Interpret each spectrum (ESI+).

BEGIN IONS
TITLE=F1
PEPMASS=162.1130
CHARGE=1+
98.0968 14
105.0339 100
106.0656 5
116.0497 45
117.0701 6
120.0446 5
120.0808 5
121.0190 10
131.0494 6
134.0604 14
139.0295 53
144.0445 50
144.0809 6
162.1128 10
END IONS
Neutral losses: CH2O2 + H2O to 98.0968. Best ion formula, uncertain: C7H16NO3+. Another ion of the same compound would help confirm this. RT 338 s.

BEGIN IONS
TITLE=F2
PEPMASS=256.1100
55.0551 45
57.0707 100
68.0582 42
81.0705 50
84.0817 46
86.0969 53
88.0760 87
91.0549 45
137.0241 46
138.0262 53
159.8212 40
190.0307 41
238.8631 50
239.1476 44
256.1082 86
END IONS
Best ion formula, uncertain: C13H19ClNO2+. A better scan would help confirm this. Estimated probability 0.72. RT 427 s.

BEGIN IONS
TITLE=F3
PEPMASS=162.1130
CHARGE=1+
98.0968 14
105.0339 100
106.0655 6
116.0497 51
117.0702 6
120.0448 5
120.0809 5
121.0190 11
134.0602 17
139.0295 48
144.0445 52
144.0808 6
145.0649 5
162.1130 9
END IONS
Neutral losses: CH2O2 + H2O to 98.0968. Best ion formula, uncertain: C7H16NO3+. Another ion of the same compound would help confirm this. RT 339 s.

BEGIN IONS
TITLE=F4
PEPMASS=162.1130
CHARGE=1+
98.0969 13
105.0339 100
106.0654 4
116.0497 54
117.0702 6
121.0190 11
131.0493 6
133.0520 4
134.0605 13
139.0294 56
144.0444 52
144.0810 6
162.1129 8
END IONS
Neutral losses: CH2O2 + H2O to 98.0969. Best ion formula, uncertain: C7H16NO3+. Another ion of the same compound would help confirm this. RT 332 s.

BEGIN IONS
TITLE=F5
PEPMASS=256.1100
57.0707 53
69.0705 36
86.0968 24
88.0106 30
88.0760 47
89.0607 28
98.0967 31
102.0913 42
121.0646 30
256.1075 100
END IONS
Assigned ions: 121.0646 C8H9O+, 102.0913 C5H12NO+, 98.0967 C6H12N+, 88.0760 C4H10NO+, 69.0705 C5H9+, 57.0707 C4H9+. Best ion formula, uncertain: C13H19ClNO2+. Estimated probability 0.65. RT 427 s.

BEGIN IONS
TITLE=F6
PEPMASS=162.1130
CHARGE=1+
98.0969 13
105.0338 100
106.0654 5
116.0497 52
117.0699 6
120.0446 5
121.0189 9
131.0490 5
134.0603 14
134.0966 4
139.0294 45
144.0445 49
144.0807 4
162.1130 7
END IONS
Neutral losses: CH2O2 + H2O to 98.0969. Best ion formula, uncertain: C7H16NO3+. Another ion of the same compound would help confirm this. RT 344 s.

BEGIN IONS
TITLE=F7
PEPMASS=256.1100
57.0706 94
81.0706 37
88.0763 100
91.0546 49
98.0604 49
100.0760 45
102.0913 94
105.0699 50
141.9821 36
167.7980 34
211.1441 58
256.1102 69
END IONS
Main product ions: 102.0913 C5H12NO+, 88.0763 C4H10NO+. Best ion formula, uncertain: C13H19ClNO2+. Estimated probability 0.68. RT 418 s.
Ranked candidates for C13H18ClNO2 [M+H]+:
0.13 N-[1-(4-chlorophenyl)-2-hydroxyethyl]pentanamide, CCCCC(=O)NC(CO)c1ccc(Cl)cc1
0.87 not listed

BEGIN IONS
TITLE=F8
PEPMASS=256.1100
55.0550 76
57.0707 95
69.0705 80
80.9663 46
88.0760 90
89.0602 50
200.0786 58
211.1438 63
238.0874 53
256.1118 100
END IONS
Assigned ions: 88.0760 C4H10NO+, 57.0707 C4H9+. Best ion formula, uncertain: C13H19ClNO2+. Estimated probability 0.73. RT 428 s.

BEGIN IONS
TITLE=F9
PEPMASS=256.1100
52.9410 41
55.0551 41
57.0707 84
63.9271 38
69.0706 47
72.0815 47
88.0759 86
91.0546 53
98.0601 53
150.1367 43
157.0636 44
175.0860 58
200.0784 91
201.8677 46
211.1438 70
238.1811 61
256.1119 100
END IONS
Best ion formula, uncertain: C13H19ClNO2+. A better scan would help confirm this. RT 430 s.

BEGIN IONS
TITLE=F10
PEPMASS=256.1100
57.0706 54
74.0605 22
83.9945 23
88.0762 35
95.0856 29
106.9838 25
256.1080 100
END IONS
Best ion formula, uncertain: C13H19ClNO2+. A better scan would help confirm this. Estimated probability 0.70. RT 420 s.

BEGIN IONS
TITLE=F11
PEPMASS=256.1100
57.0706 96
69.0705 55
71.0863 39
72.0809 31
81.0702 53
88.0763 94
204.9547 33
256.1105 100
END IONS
Best ion formula, uncertain: C13H19ClNO2+. A better scan would help confirm this. Estimated probability 0.83. RT 417 s.

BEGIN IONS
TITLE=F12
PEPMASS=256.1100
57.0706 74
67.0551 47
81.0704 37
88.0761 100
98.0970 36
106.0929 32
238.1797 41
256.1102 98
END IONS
Best ion formula, uncertain: C13H19ClNO2+. A better scan would help confirm this. Estimated probability 0.72. RT 428 s.

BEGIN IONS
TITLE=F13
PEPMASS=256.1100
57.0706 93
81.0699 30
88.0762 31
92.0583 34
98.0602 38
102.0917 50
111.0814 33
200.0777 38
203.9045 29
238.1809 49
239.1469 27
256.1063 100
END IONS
C13H19ClNO2+; most likely C13H18ClNO2 as [M+H]+. No structure assigned. A better scan would help confirm this. Estimated probability 0.83. RT 416 s.

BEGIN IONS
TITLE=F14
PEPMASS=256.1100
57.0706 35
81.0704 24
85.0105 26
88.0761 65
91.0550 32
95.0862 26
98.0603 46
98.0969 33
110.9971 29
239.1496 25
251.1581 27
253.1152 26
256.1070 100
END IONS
Best ion formula, uncertain: C13H19ClNO2+. A better scan would help confirm this. Estimated probability 0.72. RT 429 s.

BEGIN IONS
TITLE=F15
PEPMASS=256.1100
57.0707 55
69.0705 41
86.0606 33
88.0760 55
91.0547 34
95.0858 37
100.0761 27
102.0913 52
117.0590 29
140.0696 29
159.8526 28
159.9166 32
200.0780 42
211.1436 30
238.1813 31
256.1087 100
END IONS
Best ion formula, uncertain: C13H19ClNO2+. A better scan would help confirm this. Estimated probability 0.72. RT 430 s.

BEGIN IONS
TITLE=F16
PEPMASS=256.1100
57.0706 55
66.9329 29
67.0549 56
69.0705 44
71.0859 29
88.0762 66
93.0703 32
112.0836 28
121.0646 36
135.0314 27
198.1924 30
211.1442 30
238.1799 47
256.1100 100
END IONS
Best ion formula, uncertain: C13H19ClNO2+. A better scan would help confirm this. Estimated probability 0.72. RT 425 s.

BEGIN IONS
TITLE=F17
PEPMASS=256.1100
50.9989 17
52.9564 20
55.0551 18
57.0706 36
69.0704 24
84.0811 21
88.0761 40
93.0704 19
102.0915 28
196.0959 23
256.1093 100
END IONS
Assigned ions: 102.0915 C5H12NO+, 88.0761 C4H10NO+, 69.0704 C5H9+, 57.0706 C4H9+. Best ion formula, uncertain: C13H19ClNO2+. Estimated probability 0.51. RT 435 s.

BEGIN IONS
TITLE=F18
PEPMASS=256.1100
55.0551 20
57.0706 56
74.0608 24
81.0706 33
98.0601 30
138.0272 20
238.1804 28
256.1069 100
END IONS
Best ion formula, uncertain: C13H19ClNO2+. A better scan would help confirm this. Estimated probability 0.84. RT 420 s.

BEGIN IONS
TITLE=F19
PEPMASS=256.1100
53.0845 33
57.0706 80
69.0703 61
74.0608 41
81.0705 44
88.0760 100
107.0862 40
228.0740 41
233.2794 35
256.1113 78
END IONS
Main product ions: 88.0760 C4H10NO+, 69.0703 C5H9+, 57.0706 C4H9+. Best ion formula, uncertain: C13H19ClNO2+. Estimated probability 0.73. RT 419 s.

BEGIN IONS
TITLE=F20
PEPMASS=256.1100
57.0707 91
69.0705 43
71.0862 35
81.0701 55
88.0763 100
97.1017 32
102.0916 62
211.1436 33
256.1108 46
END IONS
C13H19ClNO2+; most likely C13H18ClNO2 as [M+H]+. No structure assigned. A better scan would help confirm this. Estimated probability 0.80. RT 418 s.
Ranked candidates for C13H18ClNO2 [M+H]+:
0.30 N-(4-chloro-2-ethoxyphenyl)-2,2-dimethylpropanamide, CCOc1cc(Cl)ccc1NC(=O)C(C)(C)C
0.70 not listed

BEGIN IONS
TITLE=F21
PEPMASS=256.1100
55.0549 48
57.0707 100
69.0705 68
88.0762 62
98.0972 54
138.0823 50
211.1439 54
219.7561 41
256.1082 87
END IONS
Assigned ions: 69.0705 C5H9+, 57.0707 C4H9+. Best ion formula, uncertain: C13H19ClNO2+. Estimated probability 0.68. RT 421 s.

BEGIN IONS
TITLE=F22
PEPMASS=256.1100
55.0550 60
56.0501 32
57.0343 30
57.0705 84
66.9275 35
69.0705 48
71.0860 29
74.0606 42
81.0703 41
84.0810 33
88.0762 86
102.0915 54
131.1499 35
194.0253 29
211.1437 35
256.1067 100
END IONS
C13H19ClNO2+; most likely C13H18ClNO2 as [M+H]+. No structure assigned. A better scan would help confirm this. Estimated probability 0.80. RT 417 s.
Ranked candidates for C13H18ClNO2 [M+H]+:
0.30 N-(4-chloro-2-ethoxyphenyl)-2,2-dimethylpropanamide, CCOc1cc(Cl)ccc1NC(=O)C(C)(C)C
0.70 not listed

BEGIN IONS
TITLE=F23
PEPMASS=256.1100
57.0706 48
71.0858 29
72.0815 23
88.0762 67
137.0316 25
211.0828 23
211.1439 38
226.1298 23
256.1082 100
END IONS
C13H19ClNO2+; most likely C13H18ClNO2 as [M+H]+. No structure assigned. A better scan would help confirm this. Estimated probability 0.83. RT 415 s.

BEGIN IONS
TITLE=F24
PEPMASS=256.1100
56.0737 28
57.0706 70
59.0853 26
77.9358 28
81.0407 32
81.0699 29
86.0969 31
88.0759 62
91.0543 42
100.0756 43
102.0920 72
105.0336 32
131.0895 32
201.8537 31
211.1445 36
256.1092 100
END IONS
Best ion formula, uncertain: C13H19ClNO2+. A better scan would help confirm this. Estimated probability 0.72. RT 426 s.

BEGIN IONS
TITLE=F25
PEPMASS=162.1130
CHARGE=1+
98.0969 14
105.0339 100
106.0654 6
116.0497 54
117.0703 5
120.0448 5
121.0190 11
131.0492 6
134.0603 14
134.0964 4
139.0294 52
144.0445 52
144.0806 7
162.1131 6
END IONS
Neutral losses: CH2O2 + H2O to 98.0969. Best ion formula, uncertain: C7H16NO3+. Another ion of the same compound would help confirm this. RT 332 s.

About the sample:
Instrument: Q Exactive Plus
Study design: Swab extracts in 50% ethanol were compared with standards, blanks and pooled QC runs.
Run details: method: positive mode, Q Exactive Plus; run type: blank
Study: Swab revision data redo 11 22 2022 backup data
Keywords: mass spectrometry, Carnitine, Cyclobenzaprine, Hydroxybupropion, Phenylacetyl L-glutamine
